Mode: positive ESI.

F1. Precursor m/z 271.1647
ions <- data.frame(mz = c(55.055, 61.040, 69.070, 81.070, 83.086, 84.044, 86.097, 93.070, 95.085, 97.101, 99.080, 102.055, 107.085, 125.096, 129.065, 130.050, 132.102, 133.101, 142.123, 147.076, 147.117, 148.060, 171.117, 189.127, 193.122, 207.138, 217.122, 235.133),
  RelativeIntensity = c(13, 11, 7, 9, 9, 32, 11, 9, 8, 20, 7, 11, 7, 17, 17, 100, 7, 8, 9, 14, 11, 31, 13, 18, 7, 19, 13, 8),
  ann = c("C4H7+", NA, "C5H9+", "C6H9+", "C6H11+", "C4H6NO+", "C5H12N+", "C7H9+", "C7H11+", "C7H13+", "C6H11O+", "C4H8NO2+", "C8H11+", "C8H13O+", "C5H9N2O2+", "C5H8NO3+", "C6H14NO2+", "C10H13+", "C8H16NO+", "C5H11N2O3+", "C11H15+", "C5H10NO4+", NA, NA, "C12H17O2+ (CH6N2O2 lost)", NA, NA, NA))
What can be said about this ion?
Ion C13H23N2O4+, likely [M+H]+ of C13H22N2O4; structure open. Class: Carboxylic acids and derivatives. Estimated probability 0.86. RT = 3.5 min

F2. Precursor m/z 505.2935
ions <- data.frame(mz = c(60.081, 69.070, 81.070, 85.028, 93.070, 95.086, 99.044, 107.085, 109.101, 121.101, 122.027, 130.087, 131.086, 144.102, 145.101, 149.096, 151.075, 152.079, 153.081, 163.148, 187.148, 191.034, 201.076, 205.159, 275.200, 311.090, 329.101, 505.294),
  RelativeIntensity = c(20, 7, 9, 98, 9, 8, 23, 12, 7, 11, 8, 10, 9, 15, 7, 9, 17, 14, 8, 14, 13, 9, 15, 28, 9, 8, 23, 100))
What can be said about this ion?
Fragments with one fitting formula: 163.148 C12H19+, 145.101 C11H13+, 144.102 C7H14NO2+, 131.086 C10H11+, 130.087 C6H12NO2+, 121.101 C9H13+, 109.101 C8H13+, 107.085 C8H11+, 99.044 C5H7O2+, 95.086 C7H11+, 93.070 C7H9+, 85.028 C4H5O2+, 81.070 C6H9+, 69.070 C5H9+, 60.081 C3H10N+. Commonly read as 85.028 (the acylcarnitine marker), though other structures fit. Tentative formulas, best first: C24H45N2O7S+ (score 0.16, explains 94%). RT = 3.5 min

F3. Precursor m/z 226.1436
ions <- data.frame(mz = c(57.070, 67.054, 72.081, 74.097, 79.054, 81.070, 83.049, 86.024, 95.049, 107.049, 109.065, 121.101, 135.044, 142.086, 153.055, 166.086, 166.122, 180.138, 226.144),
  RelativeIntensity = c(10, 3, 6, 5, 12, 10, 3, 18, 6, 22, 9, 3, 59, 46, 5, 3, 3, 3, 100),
  ann = c("C4H9+", "C5H7+", "C4H10N+", "C4H12N+", "C6H7+", "C6H9+", "C5H7O+", "C3H4NO2+", "C6H7O+", "C7H7O+", "C7H9O+", "C9H13+", NA, "C7H12NO2+ (C5H8O lost)", "C8H9O3+ (C4H11N lost)", "C9H12NO2+ (C3H8O lost)", "C10H16NO+ (C2H4O2 lost)", "C11H18NO+ (CH2O2 lost)", "C12H20NO3+ precursor"))
Annotation?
Ion formula C12H20NO3+; adduct and structure open. Estimated probability 0.99. RT = 3.4 min

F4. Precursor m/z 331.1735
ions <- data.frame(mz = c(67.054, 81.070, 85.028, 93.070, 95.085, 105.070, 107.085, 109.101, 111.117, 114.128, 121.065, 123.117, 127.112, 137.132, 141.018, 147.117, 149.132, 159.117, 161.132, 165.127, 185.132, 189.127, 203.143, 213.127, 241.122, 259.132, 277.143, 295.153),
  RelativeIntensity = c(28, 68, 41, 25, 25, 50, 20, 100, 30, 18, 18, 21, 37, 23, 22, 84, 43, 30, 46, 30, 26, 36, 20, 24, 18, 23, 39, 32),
  ann = c("C5H7+", "C6H9+", "C4H5O2+", "C7H9+", "C7H11+", "C8H9+", "C8H11+", "C8H13+", "C8H15+", NA, "C8H9O+", "C9H15+", "C8H15O+", "C10H17+", "C6H5O4+", "C11H15+", "C11H17+", "C12H15+", "C12H17+", "C11H17O+", "C14H17+", "C13H17O+", "C14H19O+", "C15H17O+", "C16H17O2+ (H10O5 lost)", "C16H19O3+ (H8O4 lost)", "C16H21O4+ (3 H2O lost)", "C16H23O5+ (2 H2O lost)"))
Which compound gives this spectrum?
Best ion formula, uncertain: C16H27O7+. Another ion of the same compound would help confirm this. Estimated probability 0.66. RT = 3.4 min

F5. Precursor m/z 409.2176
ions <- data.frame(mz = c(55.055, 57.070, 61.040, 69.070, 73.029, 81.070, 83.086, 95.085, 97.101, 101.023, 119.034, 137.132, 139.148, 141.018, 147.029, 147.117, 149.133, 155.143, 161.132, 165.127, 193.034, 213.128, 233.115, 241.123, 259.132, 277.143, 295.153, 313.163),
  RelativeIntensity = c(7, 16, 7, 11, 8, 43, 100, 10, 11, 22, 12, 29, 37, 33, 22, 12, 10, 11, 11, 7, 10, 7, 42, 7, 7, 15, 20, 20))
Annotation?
Fragments with one fitting formula: 161.132 C12H17+, 155.143 C10H19O+, 149.133 C11H17+, 147.117 C11H15+, 139.148 C10H19+, 137.132 C10H17+, 101.023 C4H5O3+, 97.101 C7H13+, 95.085 C7H11+, 83.086 C6H11+, 81.070 C6H9+, 73.029 C3H5O2+, 69.070 C5H9+, 57.070 C4H9+, 55.055 C4H7+. RT = 3.4 min

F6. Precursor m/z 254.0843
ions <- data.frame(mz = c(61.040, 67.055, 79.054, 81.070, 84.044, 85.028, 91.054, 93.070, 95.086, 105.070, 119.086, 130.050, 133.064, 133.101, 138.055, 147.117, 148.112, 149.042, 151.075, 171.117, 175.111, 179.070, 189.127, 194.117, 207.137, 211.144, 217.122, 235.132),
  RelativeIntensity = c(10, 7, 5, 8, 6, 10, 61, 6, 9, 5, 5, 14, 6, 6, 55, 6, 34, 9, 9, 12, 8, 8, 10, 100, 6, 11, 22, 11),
  ann = c(NA, "C5H7+", "C6H7+", "C6H9+", "C4H6NO+", "C4H5O2+", "C7H7+", "C7H9+", "C7H11+", "C8H9+", "C9H11+", "C5H8NO3+", "C9H9O+", "C10H13+", "C7H8NO2+", "C11H15+", "C10H14N+", "C9H9S+", "C9H11O2+", NA, "C12H15O+ (HNO2S lost)", "C10H11O3+ (C2H5NS lost)", NA, "C11H16NO2+ (COS lost)", NA, NA, NA, NA))
Annotation?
[M+H]+ of C12H15NO3S; best candidate, uncertain: Benzylmercapturic acid, CC(=O)NC(CSCc1ccccc1)C(=O)O. Estimated probability 0.58. RT = 3.4 min.
Chance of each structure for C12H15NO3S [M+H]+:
- Benzylmercapturic acid, CC(=O)NC(CSCc1ccccc1)C(=O)O: 0.58
- none of these: 0.42

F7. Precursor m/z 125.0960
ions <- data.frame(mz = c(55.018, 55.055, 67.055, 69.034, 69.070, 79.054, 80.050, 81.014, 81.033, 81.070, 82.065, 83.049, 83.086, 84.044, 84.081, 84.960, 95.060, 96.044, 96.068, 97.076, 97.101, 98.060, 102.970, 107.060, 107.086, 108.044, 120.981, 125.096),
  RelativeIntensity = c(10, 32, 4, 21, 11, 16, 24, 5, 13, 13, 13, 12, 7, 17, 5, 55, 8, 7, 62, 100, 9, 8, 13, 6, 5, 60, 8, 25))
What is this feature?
Ion formula C8H13O+; adduct and structure open. RT = 3.4 min

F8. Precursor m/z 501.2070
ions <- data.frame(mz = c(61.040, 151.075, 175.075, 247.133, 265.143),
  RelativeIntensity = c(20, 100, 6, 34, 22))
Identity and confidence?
Tentative formulas, best first: C22H33N2O11+ (score 0.47, explains 100%). RT = 3.5 min

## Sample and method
Source: Homo sapiens
MS platform: Q Exactive
Study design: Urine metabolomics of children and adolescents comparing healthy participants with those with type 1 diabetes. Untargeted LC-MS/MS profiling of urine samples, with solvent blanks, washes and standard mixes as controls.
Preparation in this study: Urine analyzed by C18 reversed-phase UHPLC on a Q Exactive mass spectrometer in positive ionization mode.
Method: C18 RP-UHPLC positive mode, Q Exactive
Material: urine
Clinical group: healthy
Title: SEED Grants - - Urine
Repository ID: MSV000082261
